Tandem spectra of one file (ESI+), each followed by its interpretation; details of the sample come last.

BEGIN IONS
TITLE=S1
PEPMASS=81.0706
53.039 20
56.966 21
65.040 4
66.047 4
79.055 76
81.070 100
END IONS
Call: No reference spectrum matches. No confident formula. Small ions: 79.055 C6H7+, 65.040 C5H5+, 53.039 C4H5+. The spectrum may be mixed. Retention time: 771 s. Energy setting: 40.

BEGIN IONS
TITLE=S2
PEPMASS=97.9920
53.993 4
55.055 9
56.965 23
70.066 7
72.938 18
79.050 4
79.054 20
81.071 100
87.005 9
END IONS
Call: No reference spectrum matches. No confident formula. The spectrum may be mixed. Retention time: 771 s. Energy setting: 40.

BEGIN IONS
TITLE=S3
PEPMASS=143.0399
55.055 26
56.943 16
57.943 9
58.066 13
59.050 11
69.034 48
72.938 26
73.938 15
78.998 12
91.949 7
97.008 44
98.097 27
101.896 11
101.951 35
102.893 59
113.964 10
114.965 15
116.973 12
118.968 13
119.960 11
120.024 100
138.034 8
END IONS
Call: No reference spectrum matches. No confident formula. Small ions: 69.034 C4H5O+. Retention time: 772 s. Energy setting: 40.

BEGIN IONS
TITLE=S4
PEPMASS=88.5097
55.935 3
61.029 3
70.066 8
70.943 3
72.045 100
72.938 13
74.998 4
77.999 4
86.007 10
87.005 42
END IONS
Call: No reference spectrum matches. No confident formula. The spectrum may be mixed. Retention time: 772 s. Energy setting: 40.

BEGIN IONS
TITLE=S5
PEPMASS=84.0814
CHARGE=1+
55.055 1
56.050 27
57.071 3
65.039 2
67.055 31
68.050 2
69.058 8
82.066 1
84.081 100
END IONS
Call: Assigned ions: 67.055 C5H7+, 57.071 C4H9+, 56.050 C3H6N+. Ion C5H10N+, likely [M+H]+ of C5H9N; structure open. Retention time: 772 s. Energy setting: 40.

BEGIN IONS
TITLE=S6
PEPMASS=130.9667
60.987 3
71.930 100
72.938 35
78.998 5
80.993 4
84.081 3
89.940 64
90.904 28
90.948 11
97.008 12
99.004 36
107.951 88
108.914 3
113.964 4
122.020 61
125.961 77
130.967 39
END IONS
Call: Likely iron adduct ion: FeC2H5NO2+. Retention time: 773 s. Energy setting: 40.

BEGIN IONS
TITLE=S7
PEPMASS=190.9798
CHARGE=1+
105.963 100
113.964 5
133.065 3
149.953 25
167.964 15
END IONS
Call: Reads as inorganic or metal-containing ion. Retention time: 773 s. Energy setting: 40.

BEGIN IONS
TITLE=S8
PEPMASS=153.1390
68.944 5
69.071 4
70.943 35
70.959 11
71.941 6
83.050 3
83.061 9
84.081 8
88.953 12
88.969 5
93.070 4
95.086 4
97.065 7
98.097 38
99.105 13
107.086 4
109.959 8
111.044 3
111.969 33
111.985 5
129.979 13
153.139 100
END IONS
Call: Ion formula probably C9H17N2+. This spectrum alone may not be enough to confirm it. The spectrum may be mixed. Retention time: 773 s. Energy setting: 40.

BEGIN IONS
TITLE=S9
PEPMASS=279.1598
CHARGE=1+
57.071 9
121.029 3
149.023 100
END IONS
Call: Fragment formulas: 149.023 C8H5O3+, 57.071 C4H9+. Tentatively Dibutyl phthalate, CCCCOC(=O)c1ccccc1C(=O)OCCCC or a related isomer (C16H22O4, [M+H]+). Class: Benzene and substituted derivatives. Retention time: 773 s. Energy setting: 40.
Candidates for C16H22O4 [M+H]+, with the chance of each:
- Dibutyl phthalate, CCCCOC(=O)c1ccccc1C(=O)OCCCC, p=0.54
- Diisobutyl phthalate, CC(C)COC(=O)c1ccccc1C(=O)OCC(C)C, p=0.09
- not listed, p=0.37

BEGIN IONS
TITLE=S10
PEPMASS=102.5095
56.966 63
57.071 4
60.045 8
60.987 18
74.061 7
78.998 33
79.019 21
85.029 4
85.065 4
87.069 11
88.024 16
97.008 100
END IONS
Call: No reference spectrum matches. No confident formula. The spectrum may be mixed. Retention time: 773 s. Energy setting: 40.

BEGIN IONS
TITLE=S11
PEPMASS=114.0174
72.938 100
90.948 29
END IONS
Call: Reads as inorganic or metal-containing ion. A better scan would help confirm this. The spectrum may be mixed. Retention time: 773 s. Energy setting: 40.

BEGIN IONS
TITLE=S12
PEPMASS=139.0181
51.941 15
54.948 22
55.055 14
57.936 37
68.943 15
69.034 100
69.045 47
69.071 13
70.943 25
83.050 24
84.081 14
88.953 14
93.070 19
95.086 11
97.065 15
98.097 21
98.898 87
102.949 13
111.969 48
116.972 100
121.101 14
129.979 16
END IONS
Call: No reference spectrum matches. No confident formula. Small ions: 55.055 C4H7+. The spectrum may be mixed. Retention time: 773 s. Energy setting: 40.

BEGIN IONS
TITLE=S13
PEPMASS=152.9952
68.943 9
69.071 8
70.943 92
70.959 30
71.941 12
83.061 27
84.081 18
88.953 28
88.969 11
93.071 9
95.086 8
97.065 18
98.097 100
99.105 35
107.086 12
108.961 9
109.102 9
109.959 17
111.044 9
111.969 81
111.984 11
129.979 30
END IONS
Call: Reads as inorganic or metal-containing ion. A better scan would help confirm this. The spectrum may be mixed. Retention time: 774 s. Energy setting: 40.

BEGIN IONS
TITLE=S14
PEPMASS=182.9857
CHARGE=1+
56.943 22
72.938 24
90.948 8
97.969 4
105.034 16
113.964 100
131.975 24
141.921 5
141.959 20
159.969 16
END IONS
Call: Reads as inorganic or metal-containing ion. Retention time: 774 s. Energy setting: 40.

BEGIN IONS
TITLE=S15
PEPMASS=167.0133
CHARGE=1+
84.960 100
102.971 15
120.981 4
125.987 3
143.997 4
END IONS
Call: Reads as inorganic or metal-containing ion. Retention time: 774 s. Energy setting: 40.

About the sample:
Organism: Mus musculus
MS platform: ABI Sciex 5600 TripleTOF
Run details: treatment: ovariectomy plus saline injection; material: Feces; chromatography: Reversed phase; ACQUITY UPLC BEH C18 (100 x 2.1mm,1.7um); sample source: feces
Project: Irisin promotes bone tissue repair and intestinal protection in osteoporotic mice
